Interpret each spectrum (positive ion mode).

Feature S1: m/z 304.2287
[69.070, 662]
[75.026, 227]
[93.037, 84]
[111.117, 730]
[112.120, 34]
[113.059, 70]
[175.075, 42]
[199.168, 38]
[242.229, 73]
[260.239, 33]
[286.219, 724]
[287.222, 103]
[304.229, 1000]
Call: Precursor loses H2O to 286.219. Fragments with one fitting formula: 111.117 C8H15+, 69.070 C5H9+. Candidate ion formulas, none certain: C16H34NO2S+ (score 0.44, explains 78%). RT 526 s.

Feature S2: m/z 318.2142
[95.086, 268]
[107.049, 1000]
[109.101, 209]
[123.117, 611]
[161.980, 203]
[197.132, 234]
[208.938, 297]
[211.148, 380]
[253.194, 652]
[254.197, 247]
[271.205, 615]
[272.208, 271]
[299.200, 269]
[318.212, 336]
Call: Tentative composition C20H29O3+. The selected precursor is its M+1 isotope peak. Confidence 0.72. RT 526 s.

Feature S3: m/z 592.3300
[83.086, 71] C6H11+
[97.102, 60] C7H13+
[111.081, 67] C7H11O+
[125.096, 193] C8H13O+
[143.070, 95] C7H11O3+
[157.086, 266] C8H13O3+
[171.100, 355]
[189.111, 151]
[213.111, 527] C11H17O4+
[227.127, 1000] C12H19O4+
[245.138, 75] C12H21O5+
[383.202, 80]
[387.199, 59]
[397.221, 71] C21H33O7+
Call: Tentative composition C28H50NO12+. RT 527 s.

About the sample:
Listed for the study as a whole: Bacteria, Fungi
Acquired on: Q Exactive Plus
Study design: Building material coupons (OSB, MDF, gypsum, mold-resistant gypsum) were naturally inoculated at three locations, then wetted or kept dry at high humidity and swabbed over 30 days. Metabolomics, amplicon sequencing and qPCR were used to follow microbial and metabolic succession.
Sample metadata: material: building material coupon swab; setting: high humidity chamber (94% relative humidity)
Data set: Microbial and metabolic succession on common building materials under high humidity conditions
